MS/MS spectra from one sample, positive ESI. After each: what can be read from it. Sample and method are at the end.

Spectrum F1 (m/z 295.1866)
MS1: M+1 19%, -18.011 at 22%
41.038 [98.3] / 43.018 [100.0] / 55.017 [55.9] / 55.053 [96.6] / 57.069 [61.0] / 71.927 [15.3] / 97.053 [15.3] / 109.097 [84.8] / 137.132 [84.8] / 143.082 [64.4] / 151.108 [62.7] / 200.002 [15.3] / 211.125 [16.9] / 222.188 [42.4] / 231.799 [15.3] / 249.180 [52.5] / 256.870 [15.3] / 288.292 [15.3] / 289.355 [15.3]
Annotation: Precursor loses CH2O2 to 249.180. Fragments with one fitting formula: 57.069 C4H9+, 55.053 C4H7+, 55.017 C3H3O+, 43.018 C2H3O+, 41.038 C3H5+. Ranked ion formulas (unconfirmed): C15H28NaO4+ (score 0.15, explains 70%). It comes off at 13.4 min. Energy setting: 20.

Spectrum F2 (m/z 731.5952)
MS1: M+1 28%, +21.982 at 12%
123.026 [4.1] / 179.032 [7.2] / 184.071 [100.0] "C5H15NO4P+" / 185.075 [12.0] / 729.579 [8.6] / 731.597 [21.3] "precursor"
Annotation: The ion is C41H84N2O6P+. Class: Sphingolipids. This scan alone may not settle the call. It comes off at 13.4 min. Energy setting: 20.

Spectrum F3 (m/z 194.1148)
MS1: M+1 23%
42.013 [11.0] / 49.995 [11.0] / 58.064 [76.8] "C3H8N+" / 66.041 [48.8] / 78.869 [11.0] / 134.058 [100.0] "C8H8NO+" / 151.059 [50.0] / 151.085 [39.0]
Annotation: Tentatively Ethyl 4-(dimethylamino)benzoate, CCOC(=O)c1ccc(N(C)C)cc1 (C11H15NO2, [M+H]+). This scan alone may not settle the call. It comes off at 13.4 min. Energy setting: 20.
Ranked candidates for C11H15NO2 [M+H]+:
Ethyl 4-(dimethylamino)benzoate, CCOC(=O)c1ccc(N(C)C)cc1: 53%
ethyl 3-(dimethylamino)benzoate, CCOC(=O)c1cccc(N(C)C)c1: 3%
not listed: 44%

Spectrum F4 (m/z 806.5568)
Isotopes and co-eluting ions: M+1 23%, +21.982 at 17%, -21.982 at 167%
138.054 [11.2] "C7H8NO2+" / 146.981 [41.6] / 184.071 [100.0] "C5H15NO4P+" / 200.057 [6.8] "C8H10NO5+" / 263.227 [11.4] / 274.960 [9.7] / 459.242 [8.2] / 480.340 [5.1] / 487.863 [7.0] / 504.356 [5.9] / 623.490 [7.6] / 624.498 [9.9] / 624.567 [4.9] / 626.574 [7.0] / 635.046 [4.2] / 708.789 [5.1] / 760.493 [6.1] / 774.540 [10.1] "C45H77NO7P+" / 784.351 [7.0] / 804.543 [13.5] / 806.554 [15.6]
Annotation: Likely formula C46H80NO8P ([M+H]+, ion C46H81NO8P+). Class: Glycerophospholipids. It comes off at 13.4 min. Energy setting: 20.

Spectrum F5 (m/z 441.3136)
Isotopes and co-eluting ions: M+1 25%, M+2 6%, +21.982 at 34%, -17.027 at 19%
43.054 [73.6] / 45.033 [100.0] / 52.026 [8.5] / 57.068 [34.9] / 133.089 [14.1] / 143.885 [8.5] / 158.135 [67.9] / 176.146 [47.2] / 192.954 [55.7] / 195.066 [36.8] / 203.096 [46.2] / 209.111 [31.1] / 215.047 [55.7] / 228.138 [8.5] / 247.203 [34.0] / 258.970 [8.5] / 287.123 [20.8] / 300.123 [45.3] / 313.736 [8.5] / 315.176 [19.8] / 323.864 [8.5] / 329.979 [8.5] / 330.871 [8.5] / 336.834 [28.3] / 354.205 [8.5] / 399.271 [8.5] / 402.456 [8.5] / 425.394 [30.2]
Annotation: Fragments with one fitting formula: 57.068 C4H9+, 45.033 C2H5O+, 43.054 C3H7+. It comes off at 13.4 min. Energy setting: 20.

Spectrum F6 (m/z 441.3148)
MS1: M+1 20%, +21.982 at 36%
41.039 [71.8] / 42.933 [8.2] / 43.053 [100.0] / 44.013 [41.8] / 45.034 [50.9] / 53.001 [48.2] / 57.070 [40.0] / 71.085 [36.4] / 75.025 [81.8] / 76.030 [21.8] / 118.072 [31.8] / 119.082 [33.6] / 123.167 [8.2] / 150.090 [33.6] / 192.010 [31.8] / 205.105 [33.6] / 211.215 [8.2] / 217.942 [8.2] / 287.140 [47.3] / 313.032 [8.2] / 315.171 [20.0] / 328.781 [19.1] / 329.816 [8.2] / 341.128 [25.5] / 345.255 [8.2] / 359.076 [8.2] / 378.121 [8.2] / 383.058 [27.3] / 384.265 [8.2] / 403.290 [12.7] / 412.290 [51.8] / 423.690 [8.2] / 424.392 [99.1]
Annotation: Fragments with one fitting formula: 71.085 C5H11+, 57.070 C4H9+, 45.034 C2H5O+, 43.053 C3H7+, 41.039 C3H5+. It comes off at 13.4 min. Energy setting: 20.

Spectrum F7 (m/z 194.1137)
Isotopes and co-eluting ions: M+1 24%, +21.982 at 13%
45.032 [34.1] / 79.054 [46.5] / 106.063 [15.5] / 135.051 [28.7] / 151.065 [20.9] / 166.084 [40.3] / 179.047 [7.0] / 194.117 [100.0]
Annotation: Precursor loses C2H4 to 166.084. Fragments with one fitting formula: 45.032 C2H5O+. It comes off at 13.4 min. Energy setting: 20.

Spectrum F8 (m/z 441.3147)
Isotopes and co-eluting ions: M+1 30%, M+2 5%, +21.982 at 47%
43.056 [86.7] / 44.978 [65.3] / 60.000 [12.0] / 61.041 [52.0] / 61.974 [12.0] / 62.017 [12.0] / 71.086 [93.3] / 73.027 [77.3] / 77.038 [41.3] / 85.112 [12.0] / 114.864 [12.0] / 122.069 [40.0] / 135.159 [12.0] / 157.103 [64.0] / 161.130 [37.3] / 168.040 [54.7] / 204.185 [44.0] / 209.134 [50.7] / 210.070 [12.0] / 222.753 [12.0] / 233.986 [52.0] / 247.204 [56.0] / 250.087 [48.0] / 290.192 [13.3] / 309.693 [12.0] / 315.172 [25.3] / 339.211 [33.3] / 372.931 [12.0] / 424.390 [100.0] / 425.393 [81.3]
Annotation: Fragments with one fitting formula: 73.027 C3H5O2+, 71.086 C5H11+. It comes off at 13.4 min. Energy setting: 20.

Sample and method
Source: Homo sapiens
Instrument: Bruker TIMS tof MS
Extract: untreated raw urine
Material: urine
Sample: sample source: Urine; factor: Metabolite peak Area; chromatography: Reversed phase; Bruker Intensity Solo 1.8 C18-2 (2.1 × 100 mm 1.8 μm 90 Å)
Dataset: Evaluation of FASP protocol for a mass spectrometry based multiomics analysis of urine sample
